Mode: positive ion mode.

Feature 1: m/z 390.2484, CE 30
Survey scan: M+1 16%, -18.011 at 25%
m/z 88.1120  100 [C5H14N+] | 111.0440  84 [C6H7O2+] | 115.0745  56 [C6H11O2+] | 169.0864  90 [C9H13O3+] | 192.0985  67
ID: Tentative composition C19H36NO7+. Estimated probability 0.89. Eluted at 29.1 min.

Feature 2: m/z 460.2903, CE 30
m/z 72.8987  38 | 88.1123  100 [C5H14N+] | 102.1270  53 [C6H16N+] | 119.0859  68 [C9H11+] | 123.0803  46 [C8H11O+] | 294.0933  44
ID: Tentative composition C23H42NO8+. A better scan would help confirm this. Estimated probability 0.86. The spectrum may be mixed. Eluted at 29.0 min.

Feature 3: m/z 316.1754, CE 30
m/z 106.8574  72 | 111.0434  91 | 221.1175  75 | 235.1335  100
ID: Tentative composition C15H26NO6+. The spectrum may be mixed. Eluted at 29.0 min.

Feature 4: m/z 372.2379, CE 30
m/z 60.0213  29 | 88.1119  100 [C5H14N+] | 148.0245  26 [C4H6NO5+] | 326.3424  27
ID: Tentative composition C19H34NO6+. A better scan would help confirm this. Estimated probability 0.83. The spectrum may be mixed. Eluted at 29.0 min.

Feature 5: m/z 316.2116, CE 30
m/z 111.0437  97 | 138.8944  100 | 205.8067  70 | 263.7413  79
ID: The ion is C16H30NO5+. A better scan would help confirm this. Much of the strong signal is not assigned to this ion. The spectrum may be mixed. Eluted at 29.1 min.

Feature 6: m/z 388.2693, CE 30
m/z 88.1119  100 [C5H14N+] | 123.0803  17 [C8H11O+] | 127.0773  19 | 262.9133  17
ID: Tentative composition C20H38NO6+. A better scan would help confirm this. Estimated probability 0.77. The spectrum may be mixed. Eluted at 29.0 min.

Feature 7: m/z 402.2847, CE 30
m/z 59.0603  50 | 74.0962  56 [C4H12N+] | 88.1116  100 [C5H14N+] | 102.1273  98 [C6H16N+] | 210.8711  52
ID: Tentative composition C21H40NO6+. A better scan would help confirm this. Estimated probability 0.80. The spectrum may be mixed. Eluted at 29.0 min.

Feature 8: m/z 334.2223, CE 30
m/z 97.0648  98 [C6H9O+] | 99.0439  45 [C5H7O2+] | 101.0603  60 [C5H9O2+] | 106.9898  28 | 111.0433  28 [C6H7O2+] | 113.0597  100 [C6H9O2+] | 115.0752  61 [C6H11O2+] | 123.0795  38 [C8H11O+] | 169.0852  42 [C9H13O3+] | 263.0241  28
ID: C16H32NO6+; most likely C16H28O6 as [M+NH4]+. No structure assigned. Estimated probability 0.73. The spectrum may be mixed. Eluted at 29.1 min.

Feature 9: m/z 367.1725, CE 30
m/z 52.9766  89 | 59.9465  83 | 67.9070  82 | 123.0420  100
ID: The ion is C17H28NaO7+. Another ion of the same compound would help confirm this. Much of the strong signal is not assigned to this ion. The spectrum may be mixed. Eluted at 29.1 min.

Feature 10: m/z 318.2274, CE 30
m/z 97.0648  83 [C6H9O+] | 99.0440  100 [C5H7O2+] | 101.0598  46 [C5H9O2+] | 109.0644  23 [C7H9O+] | 113.0592  36 [C6H9O2+] | 115.0752  26 [C6H11O2+] | 157.0864  32 [C8H13O3+] | 313.3416  28
ID: Tentative composition C16H32NO5+. Estimated probability 0.83. The spectrum may be mixed. Eluted at 29.1 min.

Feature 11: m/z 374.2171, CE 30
m/z 74.0962  96 [C4H12N+] | 88.1120  100 [C5H14N+] | 112.0619  39 | 123.0804  68 [C8H11O+] | 199.0547  38
ID: Tentative composition C18H32NO7+. A better scan would help confirm this. Estimated probability 0.83. The spectrum may be mixed. Eluted at 29.1 min.

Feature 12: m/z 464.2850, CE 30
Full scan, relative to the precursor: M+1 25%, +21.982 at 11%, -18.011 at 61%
m/z 97.0646  100 [C6H9O+] | 99.0438  98 [C5H7O2+] | 252.9221  65 | 327.8843  71
ID: C22H42NO9+; most likely C22H38O9 as [M+NH4]+. No structure assigned. A better scan would help confirm this. Estimated probability 0.71. Eluted at 29.1 min.

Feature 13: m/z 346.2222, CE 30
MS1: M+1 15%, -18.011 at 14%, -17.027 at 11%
m/z 74.0963  90 [C4H12N+] | 88.1118  96 [C5H14N+] | 97.0646  91 [C6H9O+] | 99.0438  78 [C5H7O2+] | 101.0592  52 [C5H9O2+] | 111.0800  47 [C7H11O+] | 113.0594  100 [C6H9O2+] | 115.0750  38 [C6H11O2+] | 123.0802  68 [C8H11O+] | 169.0855  38 [C9H13O3+]
ID: Tentative composition C17H32NO6+. A better scan would help confirm this. Estimated probability 0.88. Eluted at 29.1 min.

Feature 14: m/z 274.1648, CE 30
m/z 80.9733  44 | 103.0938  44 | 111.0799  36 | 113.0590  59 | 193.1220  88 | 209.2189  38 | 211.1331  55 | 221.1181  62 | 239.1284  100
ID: C13H24NO5+; most likely C13H20O5 as [M+NH4]+. No structure assigned. The spectrum may be mixed. Eluted at 29.0 min.

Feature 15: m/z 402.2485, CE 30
m/z 74.0963  56 [C4H12N+] | 88.1120  100 [C5H14N+] | 97.0646  48 [C6H9O+] | 109.9212  36 | 192.1697  38 | 276.7789  34
ID: Tentative composition C20H36NO7+. A better scan would help confirm this. Estimated probability 0.77. The spectrum may be mixed. Eluted at 29.1 min.

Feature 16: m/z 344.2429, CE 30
m/z 64.9155  39 | 73.9738  40 | 74.0961  50 [C4H12N+] | 88.1123  100 [C5H14N+] | 113.0604  45 [C6H9O2+] | 221.2717  45
ID: Tentative composition C18H34NO5+. Estimated probability 0.59. The spectrum may be mixed. Eluted at 29.0 min.

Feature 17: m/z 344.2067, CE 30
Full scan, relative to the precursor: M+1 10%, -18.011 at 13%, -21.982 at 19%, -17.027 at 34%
m/z 88.1121  100 [C5H14N+] | 102.1274  40 [C6H16N+] | 184.9992  27 | 187.9328  29 | 282.2281  34 | 302.8905  28
ID: Tentative composition C17H30NO6+. A better scan would help confirm this. Estimated probability 0.83. Eluted at 29.1 min.

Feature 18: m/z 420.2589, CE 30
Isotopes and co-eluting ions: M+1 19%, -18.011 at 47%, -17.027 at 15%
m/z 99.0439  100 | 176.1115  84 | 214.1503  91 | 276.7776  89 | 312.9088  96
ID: Tentative composition C20H38NO8+. A better scan would help confirm this. Much of the strong signal is not assigned to this ion. Eluted at 29.1 min.

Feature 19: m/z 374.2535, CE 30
m/z 59.0602  50 | 74.0963  83 [C4H12N+] | 88.1121  100 [C5H14N+] | 153.0909  40 [C9H13O2+] | 169.0861  42 [C9H13O3+] | 249.8388  33
ID: Tentative composition C19H36NO6+. A better scan would help confirm this. Estimated probability 0.88. The spectrum may be mixed. Eluted at 29.1 min.

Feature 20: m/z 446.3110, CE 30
m/z 88.1122  100 [C5H14N+] | 194.0311  20 | 195.2346  21 | 214.0139  23
ID: Tentative composition C23H44NO7+. A better scan would help confirm this. Estimated probability 0.72. The spectrum may be mixed. Eluted at 29.0 min.

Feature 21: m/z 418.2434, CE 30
m/z 59.0600  45 | 74.0961  83 [C4H12N+] | 88.1116  100 [C5H14N+] | 99.0439  57 [C5H7O2+] | 156.0494  49 [C3H10NO6+]
ID: Tentative composition C20H36NO8+. Another ion of the same compound would help confirm this. Estimated probability 0.66. The spectrum may be mixed. Eluted at 29.0 min.

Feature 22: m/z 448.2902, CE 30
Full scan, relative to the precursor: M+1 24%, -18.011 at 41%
m/z 57.0195  17 | 88.1119  100 | 99.0440  38 [C5H7O2+] | 101.0598  20 [C5H9O2+] | 123.0800  19 [C8H11O+] | 134.1318  16 | 166.0027  16 | 413.6900  22 | 413.7592  18
ID: The ion is C22H42NO8+. A better scan would help confirm this. Estimated probability 0.91. Eluted at 29.0 min.

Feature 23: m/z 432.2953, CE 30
m/z 74.0964  23 [C4H12N+] | 88.1119  100 [C5H14N+] | 97.0652  25 [C6H9O+] | 99.0437  19 [C5H7O2+] | 189.0020  20 [C6H5O7+]
ID: Tentative composition C22H42NO7+. Estimated probability 0.54. The spectrum may be mixed. Eluted at 29.1 min.

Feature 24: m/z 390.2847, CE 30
m/z 74.0962  71 [C4H12N+] | 88.1119  100 [C5H14N+] | 101.0598  47 [C5H9O2+] | 113.0587  40 [C6H9O2+] | 149.0232  47 [C8H5O3+]
ID: Tentative composition C20H40NO6+. A better scan would help confirm this. Estimated probability 0.83. The spectrum may be mixed. Eluted at 29.1 min.

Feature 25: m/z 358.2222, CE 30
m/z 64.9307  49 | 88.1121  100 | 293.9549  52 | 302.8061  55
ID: Tentative composition C18H32NO6+. A better scan would help confirm this. Much of the strong signal is not assigned to this ion. The spectrum may be mixed. Eluted at 29.0 min.

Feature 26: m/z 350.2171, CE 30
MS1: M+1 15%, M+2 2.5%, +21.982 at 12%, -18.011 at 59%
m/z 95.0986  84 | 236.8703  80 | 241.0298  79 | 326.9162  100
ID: Tentative composition C16H32NO7+. A better scan would help confirm this. Much of the strong signal is not assigned to this ion. Eluted at 29.1 min.

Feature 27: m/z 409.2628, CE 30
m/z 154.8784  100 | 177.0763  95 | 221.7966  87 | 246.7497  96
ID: The ion is C19H38NO8+. What was isolated is the M+1 isotope of that ion. The spectrum may be mixed. Eluted at 29.0 min.

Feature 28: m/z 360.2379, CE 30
m/z 54.8967  31 | 67.0461  32 | 88.1122  100 [C5H14N+] | 99.0445  39 [C5H7O2+] | 228.1936  27 | 248.9263  27
ID: Tentative composition C18H34NO6+. A better scan would help confirm this. Estimated probability 0.90. The spectrum may be mixed. Eluted at 29.1 min.

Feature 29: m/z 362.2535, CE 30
m/z 57.0336  66 [C3H5O+] | 74.0961  67 [C4H12N+] | 88.1118  39 [C5H14N+] | 97.0647  89 [C6H9O+] | 99.0440  100 [C5H7O2+] | 101.0597  47 [C5H9O2+] | 113.0597  60 [C6H9O2+] | 123.0803  49 [C8H11O+] | 308.8252  40
ID: Tentative composition C18H36NO6+. Estimated probability 0.85. The spectrum may be mixed. Eluted at 29.0 min.

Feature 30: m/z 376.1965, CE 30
m/z 66.9414  34 | 88.1120  100 [C5H14N+] | 97.0646  40 [C6H9O+] | 99.0435  67 [C5H7O2+] | 123.0813  55 | 328.7249  42
ID: Tentative composition C17H30NO8+. Estimated probability 0.62. The spectrum may be mixed. Eluted at 29.1 min.

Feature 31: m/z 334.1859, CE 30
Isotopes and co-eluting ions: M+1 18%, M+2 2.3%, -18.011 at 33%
m/z 69.0697  33 [C5H9+] | 95.0855  36 [C7H11+] | 97.0647  100 [C6H9O+] | 99.0433  24 [C5H7O2+] | 111.0797  27 [C7H11O+] | 113.0595  76 [C6H9O2+] | 115.0755  45 [C6H11O2+] | 123.0797  31 [C8H11O+] | 177.9458  23 | 202.8223  23
ID: C15H28NO7+; most likely C15H24O7 as [M+NH4]+. No structure assigned. A better scan would help confirm this. Estimated probability 0.75. Eluted at 29.1 min.

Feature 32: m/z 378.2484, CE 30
m/z 57.0336  75 [C3H5O+] | 71.0489  35 [C4H7O+] | 85.0650  57 [C5H9O+] | 95.0856  35 [C7H11+] | 97.0649  71 [C6H9O+] | 99.0444  100 [C5H7O2+] | 101.0593  41 [C5H9O2+] | 113.0594  45 [C6H9O2+] | 123.0815  56 | 131.0701  66 [C6H11O3+]
ID: C18H36NO7+; most likely C18H32O7 as [M+NH4]+. No structure assigned. Estimated probability 0.88. The spectrum may be mixed. Eluted at 29.0 min.

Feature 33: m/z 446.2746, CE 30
m/z 83.0853  29 [C6H11+] | 88.1119  100 [C5H14N+] | 97.0649  30 [C6H9O+] | 123.0802  41 [C8H11O+] | 139.0746  31 [C8H11O2+] | 284.3076  27
ID: Tentative composition C22H40NO8+. A better scan would help confirm this. Estimated probability 0.86. The spectrum may be mixed. Eluted at 29.1 min.

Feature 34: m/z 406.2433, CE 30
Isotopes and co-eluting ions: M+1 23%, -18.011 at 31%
m/z 88.1118  100 | 97.0643  70 [C6H9O+] | 247.9809  49 | 290.0088  50 | 398.4098  58
ID: Tentative composition C19H36NO8+. A better scan would help confirm this. Estimated probability 0.75. Eluted at 29.0 min.

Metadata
Source: Caenorhabditis elegans
Mass spectrometer: Thermo Orbitrap ID-X Tribrid
Run details: method: positive mode lipidomics, C18; genotype: wild type; material: whole worms (day 1 adults); time: day 1 adult; medium: NGM plates with OP50, 51 mM NaCl; sample source: C.Elegans tissue
Dataset: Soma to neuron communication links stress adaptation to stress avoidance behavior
